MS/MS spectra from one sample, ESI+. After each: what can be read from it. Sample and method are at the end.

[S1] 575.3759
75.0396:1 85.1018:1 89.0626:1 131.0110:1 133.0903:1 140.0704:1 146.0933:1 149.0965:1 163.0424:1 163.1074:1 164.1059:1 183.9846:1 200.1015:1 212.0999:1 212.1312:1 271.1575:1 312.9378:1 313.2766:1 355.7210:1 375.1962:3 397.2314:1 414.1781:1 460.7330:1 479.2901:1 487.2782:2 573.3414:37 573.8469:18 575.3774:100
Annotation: Best ion formula, uncertain: C28H56NaO10+. This scan alone may not settle the call. Observed at 367 s.

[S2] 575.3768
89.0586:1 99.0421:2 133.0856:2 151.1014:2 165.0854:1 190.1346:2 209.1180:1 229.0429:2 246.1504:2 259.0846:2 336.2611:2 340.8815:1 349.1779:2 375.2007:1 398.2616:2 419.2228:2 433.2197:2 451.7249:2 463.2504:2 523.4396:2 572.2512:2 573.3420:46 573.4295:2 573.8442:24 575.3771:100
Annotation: Best ion formula, uncertain: C28H56NaO10+. This scan alone may not settle the call. Observed at 368 s.

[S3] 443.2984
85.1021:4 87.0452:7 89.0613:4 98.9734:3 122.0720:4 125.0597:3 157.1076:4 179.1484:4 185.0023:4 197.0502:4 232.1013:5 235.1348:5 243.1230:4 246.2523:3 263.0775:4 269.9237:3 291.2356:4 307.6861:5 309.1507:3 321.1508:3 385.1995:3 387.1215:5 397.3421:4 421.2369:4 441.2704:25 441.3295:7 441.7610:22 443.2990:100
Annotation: Low-mass fragments fit 157.1076 C6H13N4O+, 125.0597 C7H9O2+. No confident formula. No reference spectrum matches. Observed at 368 s.

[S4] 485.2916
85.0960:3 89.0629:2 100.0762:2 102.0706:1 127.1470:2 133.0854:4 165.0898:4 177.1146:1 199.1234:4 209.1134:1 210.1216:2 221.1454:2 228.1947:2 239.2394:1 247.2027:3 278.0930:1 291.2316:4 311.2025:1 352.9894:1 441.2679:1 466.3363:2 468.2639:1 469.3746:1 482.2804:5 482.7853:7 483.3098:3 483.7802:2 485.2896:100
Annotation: Mass differences fit NH3 to 468.2639. Low-mass fragments fit 100.0762 C5H10NO+. No confident formula. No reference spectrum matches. Observed at 369 s.

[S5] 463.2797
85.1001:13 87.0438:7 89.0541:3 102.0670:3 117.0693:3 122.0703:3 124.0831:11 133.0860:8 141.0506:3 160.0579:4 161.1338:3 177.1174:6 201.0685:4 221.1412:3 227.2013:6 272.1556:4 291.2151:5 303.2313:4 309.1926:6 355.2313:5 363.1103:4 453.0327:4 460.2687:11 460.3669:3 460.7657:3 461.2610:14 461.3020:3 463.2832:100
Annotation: Low-mass fragments fit 133.0860 C6H13O3+, 117.0693 C9H9+, 87.0438 C4H7O2+. No confident formula. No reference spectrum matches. Observed at 369 s.

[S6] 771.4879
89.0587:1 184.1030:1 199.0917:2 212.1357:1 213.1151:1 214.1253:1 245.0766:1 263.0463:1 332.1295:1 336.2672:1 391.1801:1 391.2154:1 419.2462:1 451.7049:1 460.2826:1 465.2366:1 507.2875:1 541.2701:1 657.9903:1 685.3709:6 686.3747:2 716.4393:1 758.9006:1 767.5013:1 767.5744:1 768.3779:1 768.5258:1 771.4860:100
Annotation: Best ion formula, uncertain: C41H71O13+. This scan alone may not settle the call. Observed at 370 s.

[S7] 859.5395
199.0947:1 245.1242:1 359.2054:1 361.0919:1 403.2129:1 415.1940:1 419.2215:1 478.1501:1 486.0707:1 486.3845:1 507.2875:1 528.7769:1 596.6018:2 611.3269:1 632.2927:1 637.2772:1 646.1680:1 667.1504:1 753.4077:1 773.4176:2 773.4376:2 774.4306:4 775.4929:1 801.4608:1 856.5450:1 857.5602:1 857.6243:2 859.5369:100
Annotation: Best ion formula, uncertain: C43H80NaO15+. This scan alone may not settle the call. Observed at 370 s.

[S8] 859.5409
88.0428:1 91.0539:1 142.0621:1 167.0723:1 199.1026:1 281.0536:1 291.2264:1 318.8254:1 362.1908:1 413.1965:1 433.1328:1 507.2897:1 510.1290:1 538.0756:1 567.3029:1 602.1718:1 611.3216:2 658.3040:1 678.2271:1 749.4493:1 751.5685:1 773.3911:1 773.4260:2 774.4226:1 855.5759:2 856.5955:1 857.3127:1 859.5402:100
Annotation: Best ion formula, uncertain: C43H80NaO15+. This scan alone may not settle the call. Observed at 371 s.

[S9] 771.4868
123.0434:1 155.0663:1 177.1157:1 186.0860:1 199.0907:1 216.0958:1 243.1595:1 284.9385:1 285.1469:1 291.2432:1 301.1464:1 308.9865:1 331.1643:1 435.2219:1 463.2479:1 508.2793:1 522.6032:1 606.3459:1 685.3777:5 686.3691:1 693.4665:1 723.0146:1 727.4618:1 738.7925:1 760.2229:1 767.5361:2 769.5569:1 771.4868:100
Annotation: Best ion formula, uncertain: C41H71O13+. This scan alone may not settle the call. Observed at 372 s.

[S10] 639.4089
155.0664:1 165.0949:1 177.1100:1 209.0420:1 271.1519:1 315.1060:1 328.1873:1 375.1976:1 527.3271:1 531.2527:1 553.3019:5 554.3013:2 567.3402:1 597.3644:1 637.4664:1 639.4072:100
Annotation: [M+H]+ of C35H58O10, probably CC(=CC(C)C(O)C(C)CO)C1OC1(C)C1OC(=O)C(C)C2(O)OC(C=CCC(O)C=CCCC1C)C(CC(C)C)C(O)C2O. Observed at 373 s.

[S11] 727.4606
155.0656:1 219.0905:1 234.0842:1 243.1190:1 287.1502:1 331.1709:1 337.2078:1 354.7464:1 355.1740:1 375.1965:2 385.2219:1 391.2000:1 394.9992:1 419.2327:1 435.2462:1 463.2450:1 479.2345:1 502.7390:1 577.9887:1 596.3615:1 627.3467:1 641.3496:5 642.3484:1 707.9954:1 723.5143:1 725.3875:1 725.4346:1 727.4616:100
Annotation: Best ion formula, uncertain: C39H67O12+. This scan alone may not settle the call. Observed at 374 s.

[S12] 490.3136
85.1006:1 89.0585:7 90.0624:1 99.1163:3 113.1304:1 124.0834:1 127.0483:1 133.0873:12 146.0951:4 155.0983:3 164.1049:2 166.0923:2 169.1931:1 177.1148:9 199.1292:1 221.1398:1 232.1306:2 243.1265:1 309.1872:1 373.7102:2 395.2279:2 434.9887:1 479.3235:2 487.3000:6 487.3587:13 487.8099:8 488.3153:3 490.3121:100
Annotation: Low-mass fragments fit 99.1163 C7H15+, 85.1006 C6H13+. No confident formula. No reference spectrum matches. Observed at 378 s.

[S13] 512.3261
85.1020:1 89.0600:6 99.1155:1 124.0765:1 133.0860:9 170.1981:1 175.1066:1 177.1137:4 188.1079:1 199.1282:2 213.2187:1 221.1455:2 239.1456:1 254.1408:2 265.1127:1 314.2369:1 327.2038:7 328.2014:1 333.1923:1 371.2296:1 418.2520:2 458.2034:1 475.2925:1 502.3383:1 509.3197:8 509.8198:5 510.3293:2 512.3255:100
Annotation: Low-mass fragments fit 133.0860 C6H13O3+, 89.0600 C4H9O2+. No confident formula. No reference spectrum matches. Observed at 379 s.

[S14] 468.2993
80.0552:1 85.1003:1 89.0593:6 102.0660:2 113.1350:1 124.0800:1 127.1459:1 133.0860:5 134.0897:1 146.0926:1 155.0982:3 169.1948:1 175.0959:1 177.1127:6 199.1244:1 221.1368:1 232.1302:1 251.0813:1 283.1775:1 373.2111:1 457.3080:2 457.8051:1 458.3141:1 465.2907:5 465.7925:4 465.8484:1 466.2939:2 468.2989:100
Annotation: Low-mass fragments fit 169.1948 C12H25+, 133.0860 C6H13O3+, 102.0660 C3H8N3O+, 89.0593 C4H9O2+, 85.1003 C6H13+. No confident formula. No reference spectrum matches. Observed at 379 s.

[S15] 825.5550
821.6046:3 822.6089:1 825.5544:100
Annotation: Best ion formula, uncertain: C40H82NaO15+. Another ion of the same compound would help confirm this. Observed at 380 s.

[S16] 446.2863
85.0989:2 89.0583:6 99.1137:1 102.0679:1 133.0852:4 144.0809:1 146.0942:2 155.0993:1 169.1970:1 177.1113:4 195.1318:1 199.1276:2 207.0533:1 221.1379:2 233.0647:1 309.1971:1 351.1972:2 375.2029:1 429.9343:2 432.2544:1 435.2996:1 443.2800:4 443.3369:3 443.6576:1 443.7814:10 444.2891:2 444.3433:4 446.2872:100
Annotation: Low-mass fragments fit 144.0809 C10H10N+. No confident formula. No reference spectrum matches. Observed at 380 s.

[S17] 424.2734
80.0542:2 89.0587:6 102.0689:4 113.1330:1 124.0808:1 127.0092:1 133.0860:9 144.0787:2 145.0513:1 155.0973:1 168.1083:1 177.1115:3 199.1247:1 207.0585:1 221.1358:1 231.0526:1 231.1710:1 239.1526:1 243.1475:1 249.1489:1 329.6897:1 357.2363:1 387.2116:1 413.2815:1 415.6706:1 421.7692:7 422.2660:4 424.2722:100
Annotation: Low-mass fragments fit 133.0860 C6H13O3+, 113.1330 C8H17+. No confident formula. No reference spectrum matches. Observed at 381 s.

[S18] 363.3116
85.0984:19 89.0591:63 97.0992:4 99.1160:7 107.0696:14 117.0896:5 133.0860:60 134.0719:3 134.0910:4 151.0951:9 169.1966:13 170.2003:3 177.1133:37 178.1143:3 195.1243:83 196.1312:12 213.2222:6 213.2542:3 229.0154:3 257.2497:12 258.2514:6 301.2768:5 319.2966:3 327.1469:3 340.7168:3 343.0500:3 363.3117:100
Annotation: Composition C20H43O5+; not identified further. This scan alone may not settle the call. Observed at 389 s.

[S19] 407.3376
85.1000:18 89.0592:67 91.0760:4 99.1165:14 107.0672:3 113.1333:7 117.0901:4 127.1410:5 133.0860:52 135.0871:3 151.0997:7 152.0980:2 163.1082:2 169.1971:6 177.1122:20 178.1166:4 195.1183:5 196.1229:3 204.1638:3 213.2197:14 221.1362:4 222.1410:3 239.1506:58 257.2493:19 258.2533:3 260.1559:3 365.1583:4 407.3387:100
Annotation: Low-mass fragments fit 133.0860 C6H13O3+, 99.1165 C7H15+, 89.0592 C4H9O2+. No confident formula. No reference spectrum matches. Observed at 389 s.
